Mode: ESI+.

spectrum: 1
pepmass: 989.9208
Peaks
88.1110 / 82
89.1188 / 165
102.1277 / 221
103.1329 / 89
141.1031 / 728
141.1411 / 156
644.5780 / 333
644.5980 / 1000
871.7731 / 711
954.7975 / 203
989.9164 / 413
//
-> By mass alone: 141.1031 C7H13N2O+, 102.1277 C6H16N+. RT = 651 s

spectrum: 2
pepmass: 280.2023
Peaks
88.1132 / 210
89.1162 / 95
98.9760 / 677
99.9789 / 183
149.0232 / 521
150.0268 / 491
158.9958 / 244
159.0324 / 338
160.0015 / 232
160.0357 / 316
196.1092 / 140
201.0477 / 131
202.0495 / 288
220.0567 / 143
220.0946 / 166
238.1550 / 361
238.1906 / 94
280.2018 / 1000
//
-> Losses from the precursor: C2H2O to 238.1906, C3H6 to 238.1550. By mass alone: 88.1132 C5H14N+. RT = 819 s

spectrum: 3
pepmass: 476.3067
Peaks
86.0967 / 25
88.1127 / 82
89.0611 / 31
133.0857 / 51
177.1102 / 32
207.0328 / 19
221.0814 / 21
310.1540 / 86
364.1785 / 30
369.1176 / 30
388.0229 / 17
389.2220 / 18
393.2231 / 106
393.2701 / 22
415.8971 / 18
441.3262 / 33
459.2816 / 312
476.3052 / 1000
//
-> Losses from the precursor: NH3 to 459.2816. By mass alone: 88.1127 C5H14N+, 86.0967 C5H12N+. RT = 837 s

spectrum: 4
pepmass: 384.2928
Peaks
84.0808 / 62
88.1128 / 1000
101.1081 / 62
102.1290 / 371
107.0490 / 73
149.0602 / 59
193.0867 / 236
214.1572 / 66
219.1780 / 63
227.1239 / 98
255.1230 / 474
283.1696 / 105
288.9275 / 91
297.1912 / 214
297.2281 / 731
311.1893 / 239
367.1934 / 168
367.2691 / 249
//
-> By mass alone: 102.1290 C6H16N+, 101.1081 C5H13N2+, 88.1128 C5H14N+, 84.0808 C5H10N+. RT = 886 s

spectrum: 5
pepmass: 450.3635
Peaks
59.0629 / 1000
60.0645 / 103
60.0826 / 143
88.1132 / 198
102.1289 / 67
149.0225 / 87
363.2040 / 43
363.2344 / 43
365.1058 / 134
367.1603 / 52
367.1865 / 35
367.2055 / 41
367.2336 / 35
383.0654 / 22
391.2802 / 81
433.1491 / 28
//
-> By mass alone: 102.1289 C6H16N+, 88.1132 C5H14N+. RT = 898 s

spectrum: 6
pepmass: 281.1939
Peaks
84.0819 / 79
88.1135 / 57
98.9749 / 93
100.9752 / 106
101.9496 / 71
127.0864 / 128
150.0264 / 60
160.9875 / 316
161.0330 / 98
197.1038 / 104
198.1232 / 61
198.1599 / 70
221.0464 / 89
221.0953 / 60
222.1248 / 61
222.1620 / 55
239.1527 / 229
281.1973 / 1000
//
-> By mass alone: 84.0819 C5H10N+. Possible markers: 84.0819 (lysine or pipecolate immonium). RT = 907 s

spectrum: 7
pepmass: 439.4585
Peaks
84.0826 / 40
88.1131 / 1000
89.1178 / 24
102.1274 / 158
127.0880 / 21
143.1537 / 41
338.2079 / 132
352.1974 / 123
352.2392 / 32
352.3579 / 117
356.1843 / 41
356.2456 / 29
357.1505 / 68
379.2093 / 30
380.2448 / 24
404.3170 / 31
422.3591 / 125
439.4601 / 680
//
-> By mass alone: 102.1274 C6H16N+, 88.1131 C5H14N+. RT = 927 s

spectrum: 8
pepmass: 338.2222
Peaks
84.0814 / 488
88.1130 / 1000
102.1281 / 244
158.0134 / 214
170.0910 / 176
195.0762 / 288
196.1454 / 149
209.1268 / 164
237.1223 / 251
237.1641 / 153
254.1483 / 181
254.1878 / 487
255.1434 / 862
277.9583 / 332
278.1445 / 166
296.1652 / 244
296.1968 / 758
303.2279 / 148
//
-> By mass alone: 102.1281 C6H16N+, 88.1130 C5H14N+, 84.0814 C5H10N+. Possible markers: 84.0814 (lysine or pipecolate immonium). RT = 930 s

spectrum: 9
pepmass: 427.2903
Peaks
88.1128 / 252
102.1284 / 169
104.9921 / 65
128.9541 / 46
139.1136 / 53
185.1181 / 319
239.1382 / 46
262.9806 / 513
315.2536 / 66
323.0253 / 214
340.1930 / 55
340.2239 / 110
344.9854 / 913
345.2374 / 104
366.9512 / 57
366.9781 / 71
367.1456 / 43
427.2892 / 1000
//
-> By mass alone: 102.1284 C6H16N+, 88.1128 C5H14N+. RT = 1031 s

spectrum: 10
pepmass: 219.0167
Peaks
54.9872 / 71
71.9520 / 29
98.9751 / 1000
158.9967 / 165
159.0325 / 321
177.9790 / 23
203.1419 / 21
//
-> Probably not a sample metabolite as such: calcium adduct ion, CaC4H9N3O5+. RT = 1080 s

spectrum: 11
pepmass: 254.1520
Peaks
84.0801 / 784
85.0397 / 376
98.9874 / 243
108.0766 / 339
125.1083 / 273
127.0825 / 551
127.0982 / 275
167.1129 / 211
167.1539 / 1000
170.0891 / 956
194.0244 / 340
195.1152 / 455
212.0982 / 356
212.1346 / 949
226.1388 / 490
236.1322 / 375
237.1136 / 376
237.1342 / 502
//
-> Losses from the precursor: C5H7NO3 to 125.1083. By mass alone: 125.1083 C7H13N2+, 84.0801 C5H10N+. Possible markers: 84.0801 (lysine or pipecolate immonium). RT = 1080 s

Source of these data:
Organism or sample type: Homo sapiens
Treatment: rest
Method: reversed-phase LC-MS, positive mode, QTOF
Material: plasma
Clinical group: scleroderma with PAH
Title: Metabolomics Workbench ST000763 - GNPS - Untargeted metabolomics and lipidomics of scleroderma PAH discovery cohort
